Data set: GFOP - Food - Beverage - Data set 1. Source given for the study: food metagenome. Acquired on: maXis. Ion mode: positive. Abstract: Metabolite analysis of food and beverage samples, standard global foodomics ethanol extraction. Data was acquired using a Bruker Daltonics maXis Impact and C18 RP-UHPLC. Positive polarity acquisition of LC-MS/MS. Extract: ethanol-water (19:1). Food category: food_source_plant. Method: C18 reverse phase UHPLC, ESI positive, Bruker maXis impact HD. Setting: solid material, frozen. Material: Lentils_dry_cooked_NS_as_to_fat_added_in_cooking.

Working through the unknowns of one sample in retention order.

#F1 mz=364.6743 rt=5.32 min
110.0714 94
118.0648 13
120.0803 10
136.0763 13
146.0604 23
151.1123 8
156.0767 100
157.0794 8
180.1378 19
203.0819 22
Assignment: By mass alone: 156.0767 C6H10N3O2+, 151.1123 C10H15O+, 136.0763 C8H10NO+, 118.0648 C8H8N+, 110.0714 C5H8N3+. Commonly read as 110.0714 (histidine immonium), though other structures fit. Formula: undetermined. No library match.

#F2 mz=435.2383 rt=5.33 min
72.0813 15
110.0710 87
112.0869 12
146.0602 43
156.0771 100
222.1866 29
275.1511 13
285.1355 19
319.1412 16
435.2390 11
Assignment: By mass alone: 156.0771 C6H10N3O2+, 112.0869 C5H10N3+, 110.0710 C5H8N3+, 72.0813 C4H10N+. Commonly read as 110.0710 (histidine immonium), though other structures fit. Formula: undetermined. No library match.

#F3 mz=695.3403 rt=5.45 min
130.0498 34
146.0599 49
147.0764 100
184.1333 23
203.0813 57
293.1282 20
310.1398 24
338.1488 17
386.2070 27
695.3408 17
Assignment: By mass alone: 147.0764 C5H11N2O3+, 130.0498 C5H8NO3+. Formula candidates: C35H47N6O9+ 0.17. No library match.

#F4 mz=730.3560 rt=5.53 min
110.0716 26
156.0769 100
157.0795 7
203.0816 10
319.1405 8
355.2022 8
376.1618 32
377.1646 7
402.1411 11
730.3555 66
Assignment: By mass alone: 156.0769 C6H10N3O2+, 110.0716 C5H8N3+. Commonly read as 110.0716 (histidine immonium), though other structures fit. Formula: undetermined. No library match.

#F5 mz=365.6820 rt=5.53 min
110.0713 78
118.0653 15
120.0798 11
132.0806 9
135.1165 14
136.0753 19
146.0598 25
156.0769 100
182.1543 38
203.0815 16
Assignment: By mass alone: 156.0769 C6H10N3O2+, 135.1165 C10H15+, 132.0806 C9H10N+, 118.0653 C8H8N+, 110.0713 C5H8N3+. Commonly read as 110.0713 (histidine immonium), though other structures fit. Formula: undetermined. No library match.

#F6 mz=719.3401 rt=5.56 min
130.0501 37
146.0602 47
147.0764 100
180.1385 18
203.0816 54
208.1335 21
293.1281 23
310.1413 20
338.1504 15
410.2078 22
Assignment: By mass alone: 147.0764 C5H11N2O3+, 130.0501 C5H8NO3+. Formula candidates: C37H47N6O9+ 0.13. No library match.

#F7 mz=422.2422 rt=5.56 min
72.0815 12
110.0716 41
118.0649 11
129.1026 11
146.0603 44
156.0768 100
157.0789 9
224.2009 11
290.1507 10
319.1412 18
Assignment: By mass alone: 156.0768 C6H10N3O2+, 129.1026 C6H13N2O+, 118.0649 C8H8N+, 110.0716 C5H8N3+. Commonly read as 110.0716 (histidine immonium), though other structures fit. Formula: undetermined. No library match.

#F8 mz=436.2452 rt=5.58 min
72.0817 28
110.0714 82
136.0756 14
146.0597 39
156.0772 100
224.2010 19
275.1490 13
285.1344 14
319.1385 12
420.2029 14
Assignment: By mass alone: 156.0772 C6H10N3O2+, 136.0756 C8H10NO+, 110.0714 C5H8N3+. Commonly read as 110.0714 (histidine immonium), though other structures fit. Formula: undetermined. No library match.

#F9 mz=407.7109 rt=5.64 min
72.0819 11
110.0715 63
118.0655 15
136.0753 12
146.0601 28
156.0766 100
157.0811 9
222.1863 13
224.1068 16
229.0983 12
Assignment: By mass alone: 156.0766 C6H10N3O2+, 118.0655 C8H8N+, 110.0715 C5H8N3+. Commonly read as 110.0715 (histidine immonium), though other structures fit. Formula: undetermined. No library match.

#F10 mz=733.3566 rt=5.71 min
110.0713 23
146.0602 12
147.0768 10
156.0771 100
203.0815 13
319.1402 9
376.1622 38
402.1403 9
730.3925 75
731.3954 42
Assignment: By mass alone: 156.0771 C6H10N3O2+, 147.0768 C5H11N2O3+, 110.0713 C5H8N3+. Commonly read as 110.0713 (histidine immonium), though other structures fit. Formula: undetermined. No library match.

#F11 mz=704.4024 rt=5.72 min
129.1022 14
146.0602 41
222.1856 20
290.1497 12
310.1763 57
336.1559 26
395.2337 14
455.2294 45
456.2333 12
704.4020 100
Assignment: By mass alone: 129.1022 C6H13N2O+. Formula candidates: C39H54N5O7+ 0.12. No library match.

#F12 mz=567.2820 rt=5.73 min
127.1119 13 C8H15O+
146.0601 100 C9H8NO+
184.1336 26 C10H18NO2+
203.0817 49 C11H11N2O2+
236.1072 21 C16H14NO+
265.0857 17 C17H13O3+
282.1129 37 C17H16NO3+
293.1288 14 C18H17N2O2+
327.1339 20 C18H19N2O4+
339.1339 12 C19H19N2O4+
Assignment: Ion formula probably C30H39N4O7+. (p = 0.54)

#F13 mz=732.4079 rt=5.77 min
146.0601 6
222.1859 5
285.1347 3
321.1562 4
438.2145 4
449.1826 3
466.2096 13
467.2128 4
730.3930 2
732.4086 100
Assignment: Formula candidates: C38H58N3O11+ 0.35. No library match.

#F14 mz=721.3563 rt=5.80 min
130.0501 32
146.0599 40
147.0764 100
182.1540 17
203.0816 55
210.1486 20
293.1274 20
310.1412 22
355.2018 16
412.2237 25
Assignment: By mass alone: 147.0764 C5H11N2O3+, 146.0599 C9H8NO+, 130.0501 C5H8NO3+. Formula candidates: C37H49N6O9+ 0.21. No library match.

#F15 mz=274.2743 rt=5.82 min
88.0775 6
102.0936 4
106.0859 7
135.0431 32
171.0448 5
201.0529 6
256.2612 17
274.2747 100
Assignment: Composition C16H36NO2+; not identified further. This scan alone may not settle the call.

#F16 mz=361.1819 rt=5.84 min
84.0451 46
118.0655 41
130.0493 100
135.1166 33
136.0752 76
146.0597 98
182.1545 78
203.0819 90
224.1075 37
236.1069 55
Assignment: By mass alone: 135.1166 C10H15+, 118.0655 C8H8N+. Formula: undetermined. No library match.

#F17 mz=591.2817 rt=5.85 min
118.0653 13 C8H8N+
146.0601 100 C9H8NO+
180.1385 32 C11H18NO+
203.0816 44 C11H11N2O2+
208.1333 19 C12H18NO2+
236.1069 23 C16H14NO+
265.0865 20 C17H13O3+
282.1126 36 C17H16NO3+
293.1286 15 C18H17N2O2+
327.1339 18 C18H19N2O4+
Assignment: Ion formula probably C32H39N4O7+. (p = 0.54)

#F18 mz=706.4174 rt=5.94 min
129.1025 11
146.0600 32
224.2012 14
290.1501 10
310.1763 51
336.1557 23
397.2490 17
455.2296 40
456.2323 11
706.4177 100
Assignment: By mass alone: 129.1025 C6H13N2O+. Formula: undetermined. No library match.

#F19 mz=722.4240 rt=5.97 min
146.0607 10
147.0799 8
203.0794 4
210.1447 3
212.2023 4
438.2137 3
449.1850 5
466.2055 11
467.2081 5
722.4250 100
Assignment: Formula: undetermined. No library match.

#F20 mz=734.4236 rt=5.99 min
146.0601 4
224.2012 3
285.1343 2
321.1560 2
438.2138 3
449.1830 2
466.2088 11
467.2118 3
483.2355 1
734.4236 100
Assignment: Formula candidates: C38H60N3O11+ 0.51. If C38H60N3O11+: peaks explained: 483.2355 C23H35N2O9+, 466.2088 C23H32NO9+, 438.2138 C22H32NO8+, 321.1560 C14H25O8+, 285.1343 C14H21O6+, 224.2012 C14H26NO+, 146.0601 C9H8NO+. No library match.

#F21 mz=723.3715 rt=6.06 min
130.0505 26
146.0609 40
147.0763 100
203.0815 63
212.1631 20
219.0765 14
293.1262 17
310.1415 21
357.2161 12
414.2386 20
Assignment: By mass alone: 147.0763 C5H11N2O3+, 130.0505 C5H8NO3+. Formula: undetermined. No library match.

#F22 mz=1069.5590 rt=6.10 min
127.0390 8 C6H7O3+
145.0497 27 C6H9O4+
147.0651 7 C6H11O4+
217.1955 9 C16H25+
405.3521 23 C30H45+
406.3557 7
423.3626 100 C30H47O+
424.3661 33
567.4042 13
599.3947 9 C36H55O7+
Assignment: Likely Soyasaponin bg, CC1=C(O)C(=O)CC(OC2CC(C)(C)CC3C4=CCC5C6(C)CCC(OC7OC(C(=O)O)C(O)C(O)C7OC7OC(CO)C(O)C(O)C7OC7OC(C)C(O)C(O)C7O)C(C)(CO)C6CCC5(C)C4(C)CCC23C)O1 or a close isomer (C54H84O21, [M+H]+). (p = 0.72).
Chance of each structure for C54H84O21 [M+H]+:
  Soyasaponin bg, CC1=C(O)C(=O)CC(OC2CC(C)(C)CC3C4=CCC5C6(C)CCC(OC7OC(C(=O)O)C(O)C(O)C7OC7OC(CO)C(O)C(O)C7OC7OC(C)C(O)C(O)C7O)C(C)(CO)C6CCC5(C)C4(C)CCC23C)O1 (0.72)
  other (0.28)

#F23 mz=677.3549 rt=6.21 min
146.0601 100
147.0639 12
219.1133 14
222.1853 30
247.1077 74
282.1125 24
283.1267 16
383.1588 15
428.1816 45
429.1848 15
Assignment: Formula: undetermined. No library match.

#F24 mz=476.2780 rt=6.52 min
184.0708 2
304.2640 3
306.2169 2
306.2792 100 C20H36NO+
307.2833 20
335.2590 18 C21H35O3+
336.2604 4
Assignment: Likely the lipid LPE 18:3 (C23H42NO7P, [M+H]+). (p = 0.85)

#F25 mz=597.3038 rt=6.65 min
98.9841 3
109.1017 4
155.0108 13 C3H8O5P+
261.0397 4
263.2371 6 C18H31O+
317.0643 3
335.0735 5 C9H20O11P+
337.2740 100 C21H37O3+
338.2769 24
339.2813 3
Assignment: Tentatively the lipid LPI 18:2 (C27H49O12P, [M+H]+). (p = 0.67)

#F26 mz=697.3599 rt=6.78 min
120.0810 73 C8H10N+
146.0601 100 C9H8NO+
196.1701 19 C12H22NO+
224.1649 23 C13H22NO2+
265.1334 20 C17H17N2O+
282.1123 27 C17H16NO3+
293.1288 52 C18H17N2O2+
309.1240 23 C18H17N2O3+
329.1489 19
474.2020 27 C27H28N3O5+
Assignment: Ion formula probably C40H49N4O7+. (p = 0.65)

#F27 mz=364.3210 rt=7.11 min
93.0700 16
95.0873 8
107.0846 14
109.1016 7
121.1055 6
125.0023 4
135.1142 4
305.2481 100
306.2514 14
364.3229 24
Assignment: Precursor loses C3H9N to 305.2481. By mass alone: 109.1016 C8H13+, 93.0700 C7H9+. Formula candidates: C23H42NO2+ 0.49. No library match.

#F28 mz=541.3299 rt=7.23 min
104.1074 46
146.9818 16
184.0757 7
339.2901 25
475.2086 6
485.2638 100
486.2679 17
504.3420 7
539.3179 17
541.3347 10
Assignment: By mass alone: 104.1074 C5H14NO+. Commonly read as 104.1074 (choline), though other structures fit. Formula: undetermined. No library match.

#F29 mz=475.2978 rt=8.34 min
251.0475 77 C12H12O4P+
252.0492 8
253.0509 3
307.0508 4
307.1093 95 C16H20O4P+
308.1132 16
363.1740 100
364.1742 16
381.1825 3
419.2345 10 C24H36O4P+ loss of C4H8
Assignment: Likely formula C28H43O4P ([M+H]+, ion C28H44O4P+). Class: Organic phosphoric acids and derivatives. (p = 0.90).
Chance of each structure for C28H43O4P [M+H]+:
  bis(2,4-ditert-butylphenyl) hydrogen phosphate, CC(C)(C)c1ccc(OP(=O)(O)Oc2ccc(C(C)(C)C)cc2C(C)(C)C)c(C(C)(C)C)c1 (0.30)
  bis(2,6-ditert-butylphenyl) hydrogen phosphate, CC(C)(C)c1cccc(C(C)(C)C)c1OP(=O)(O)Oc1c(C(C)(C)C)cccc1C(C)(C)C (0.07)
  CC(C)(C)CC(C)(C)c1ccc(OP(=O)(O)Oc2ccc(C(C)(C)CC(C)(C)C)cc2)cc1 (0.04)
  bis(3,5-ditert-butylphenyl) hydrogen phosphate, CC(C)(C)c1cc(OP(=O)(O)Oc2cc(C(C)(C)C)cc(C(C)(C)C)c2)cc(C(C)(C)C)c1 (0.03)
  other (0.56)

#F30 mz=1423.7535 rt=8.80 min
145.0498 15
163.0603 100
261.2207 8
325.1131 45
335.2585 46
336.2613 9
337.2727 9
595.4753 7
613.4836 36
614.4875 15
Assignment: By mass alone: 163.0603 C6H11O5+, 145.0498 C6H9O4+. Commonly read as 163.0603 (hexose oxonium), though other structures fit. Formula: undetermined. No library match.
